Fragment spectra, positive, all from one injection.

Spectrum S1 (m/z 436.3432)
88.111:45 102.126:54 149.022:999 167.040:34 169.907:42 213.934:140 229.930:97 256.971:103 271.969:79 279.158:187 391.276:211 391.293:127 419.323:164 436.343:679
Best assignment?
Ion C26H46NO4+, likely [M+NH4]+ of C26H42O4; structure open. Class: Benzene and substituted derivatives. RT 587 s.
Peak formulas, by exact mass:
- 149.022 = C8H5O3+
- 279.158 = C16H23O4+ (C10H23N lost)
- 436.343 = precursor

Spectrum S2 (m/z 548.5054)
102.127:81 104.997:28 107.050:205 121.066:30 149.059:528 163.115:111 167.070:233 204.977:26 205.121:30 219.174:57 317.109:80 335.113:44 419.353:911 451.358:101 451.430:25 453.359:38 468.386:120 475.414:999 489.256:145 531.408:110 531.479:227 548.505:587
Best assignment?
Likely Irganox 1076, CCCCCCCCCCCCCCCCCCOC(=O)CCc1cc(C(C)(C)C)c(O)c(C(C)(C)C)c1 or a close isomer (C35H62O3, [M+NH4]+). Class: Fatty Acyls. RT 598 s.
Candidates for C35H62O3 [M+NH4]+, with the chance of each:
- Irganox 1076, CCCCCCCCCCCCCCCCCCOC(=O)CCc1cc(C(C)(C)C)c(O)c(C(C)(C)C)c1: 38%
- octadecyl 3-(2,3-ditert-butyl-4-hydroxyphenyl)propanoate, CCCCCCCCCCCCCCCCCCOC(=O)CCc1ccc(O)c(C(C)(C)C)c1C(C)(C)C: 3%
- something else: 59%
Peak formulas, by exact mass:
- 107.050 = C7H7O+
- 149.059 = C9H9O2+
- 167.070 = C9H11O3+
- 219.174 = C15H23O+
- 419.353 = C27H47O3+ (C8H19N lost)
- 475.414 = C31H55O3+ (C4H11N lost)
- 531.479 = C35H63O3+ (NH3 lost)
- 548.505 = precursor

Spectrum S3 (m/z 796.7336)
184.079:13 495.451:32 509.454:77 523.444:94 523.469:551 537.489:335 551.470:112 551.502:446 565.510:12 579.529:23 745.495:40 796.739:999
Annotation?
Best ion formula, uncertain: C49H98NO6+. RT 620 s.
Peak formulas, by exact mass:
- 509.454 = C32H61O4+
- 523.469 = C33H63O4+
- 537.489 = C34H65O4+
- 551.502 = C35H67O4+
- 579.529 = C37H71O4+
- 796.739 = precursor

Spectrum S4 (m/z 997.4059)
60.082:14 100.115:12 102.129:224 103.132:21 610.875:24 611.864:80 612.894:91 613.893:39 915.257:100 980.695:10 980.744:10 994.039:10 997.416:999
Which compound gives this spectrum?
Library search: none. Formula: undetermined. Low-mass fragments fit 102.129 C6H16N+, 60.082 C3H10N+. RT 627 s.

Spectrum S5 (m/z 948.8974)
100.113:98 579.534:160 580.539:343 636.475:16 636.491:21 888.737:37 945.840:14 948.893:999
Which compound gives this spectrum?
Best ion formula, uncertain: C60H118NO6+. RT 652 s.
Peak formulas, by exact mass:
- 579.534 = C37H71O4+
- 948.893 = precursor

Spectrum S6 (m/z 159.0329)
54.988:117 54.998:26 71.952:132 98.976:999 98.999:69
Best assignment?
Reads as inorganic or metal-containing ion. RT 674 s.

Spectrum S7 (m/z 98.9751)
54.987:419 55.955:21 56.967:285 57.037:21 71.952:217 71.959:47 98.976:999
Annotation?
Reads as inorganic or metal-containing ion. RT 683 s.

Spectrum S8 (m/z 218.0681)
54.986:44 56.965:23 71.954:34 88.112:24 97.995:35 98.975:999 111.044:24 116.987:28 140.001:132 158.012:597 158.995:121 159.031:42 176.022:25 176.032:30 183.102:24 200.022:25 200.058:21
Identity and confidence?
Probably not a sample metabolite as such: calcium adduct ion, CaC5H17NO4Na+. RT 687 s.

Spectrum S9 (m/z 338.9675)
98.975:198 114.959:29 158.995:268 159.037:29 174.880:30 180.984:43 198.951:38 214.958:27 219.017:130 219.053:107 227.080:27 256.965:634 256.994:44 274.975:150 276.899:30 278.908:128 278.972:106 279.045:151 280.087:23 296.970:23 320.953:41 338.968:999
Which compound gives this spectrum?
Reads as inorganic or metal-containing ion. A better scan would help confirm this. RT 702 s.

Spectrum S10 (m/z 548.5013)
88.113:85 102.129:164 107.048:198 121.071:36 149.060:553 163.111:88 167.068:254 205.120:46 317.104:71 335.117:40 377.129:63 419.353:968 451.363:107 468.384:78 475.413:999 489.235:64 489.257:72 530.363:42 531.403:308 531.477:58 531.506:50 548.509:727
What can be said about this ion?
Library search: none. Formula candidates: C35H66NO3+ (score 0.62, explains 55%). If C35H66NO3+: fragment formulas: 531.477 C35H63O3+, 475.413 C31H55O3+, 419.353 C27H47O3+, 163.111 C11H15O+, 149.060 C9H9O2+, 107.048 C7H7O+, 102.129 C6H16N+, 88.113 C5H14N+. RT 703 s.

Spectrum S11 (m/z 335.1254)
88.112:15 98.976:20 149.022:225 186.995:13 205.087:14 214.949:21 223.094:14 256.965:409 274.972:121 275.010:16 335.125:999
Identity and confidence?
Composition C19H20NaO4+; not identified further. This ion alone may not settle the call. RT 716 s.

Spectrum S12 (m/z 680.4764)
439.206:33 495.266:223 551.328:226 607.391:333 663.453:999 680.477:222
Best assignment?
[M+NH4]+ of C42H63O4P, probably Tris(2,4-di-tert-butylphenyl)phosphate, CC(C)(C)c1ccc(OP(=O)(Oc2ccc(C(C)(C)C)cc2C(C)(C)C)Oc2ccc(C(C)(C)C)cc2C(C)(C)C)c(C(C)(C)C)c1. Class: Organic phosphoric acids and derivatives. RT 782 s.
Candidates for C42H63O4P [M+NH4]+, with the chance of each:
- Tris(2,4-di-tert-butylphenyl)phosphate, CC(C)(C)c1ccc(OP(=O)(Oc2ccc(C(C)(C)C)cc2C(C)(C)C)Oc2ccc(C(C)(C)C)cc2C(C)(C)C)c(C(C)(C)C)c1: 73%
- tris(3,5-ditert-butylphenyl) phosphate, CC(C)(C)c1cc(OP(=O)(Oc2cc(C(C)(C)C)cc(C(C)(C)C)c2)Oc2cc(C(C)(C)C)cc(C(C)(C)C)c2)cc(C(C)(C)C)c1: 4%
- something else: 23%
Peak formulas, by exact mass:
- 495.266 = C30H40O4P+ (C12H27N lost)
- 551.328 = C34H48O4P+ (C8H19N lost)
- 607.391 = C38H56O4P+ (C4H11N lost)
- 663.453 = C42H64O4P+ (NH3 lost)
- 680.477 = precursor

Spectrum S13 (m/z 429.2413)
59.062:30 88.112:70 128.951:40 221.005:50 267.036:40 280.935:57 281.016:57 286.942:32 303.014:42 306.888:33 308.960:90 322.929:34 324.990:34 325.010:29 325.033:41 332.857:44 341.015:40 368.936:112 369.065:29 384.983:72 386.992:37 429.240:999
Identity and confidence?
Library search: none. Formula: undetermined. Low-mass fragments fit 88.112 C5H14N+, 59.062 C2H7N2+. RT 1068 s.

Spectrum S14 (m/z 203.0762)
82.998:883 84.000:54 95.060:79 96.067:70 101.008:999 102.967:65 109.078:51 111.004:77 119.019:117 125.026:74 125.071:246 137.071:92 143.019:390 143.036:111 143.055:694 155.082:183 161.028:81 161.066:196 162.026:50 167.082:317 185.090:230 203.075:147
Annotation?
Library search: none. Formula: undetermined. Precursor loses C2H2O to 161.066, C2H4O2 to 143.055. RT 1101 s.

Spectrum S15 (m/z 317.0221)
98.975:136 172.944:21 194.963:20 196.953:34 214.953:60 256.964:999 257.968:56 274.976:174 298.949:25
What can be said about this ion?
Reads as inorganic or metal-containing ion. RT 1109 s.

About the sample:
Sample: method: positive mode; run type: standard; material: lipid standards
Study: Metabolomics Workbench ST000669 - GNPS - Characterization of Retinal Exudates in Coats Disease - lipid profile
Tags: Metabolomics Workbench, ST000669, MS analysis
Repository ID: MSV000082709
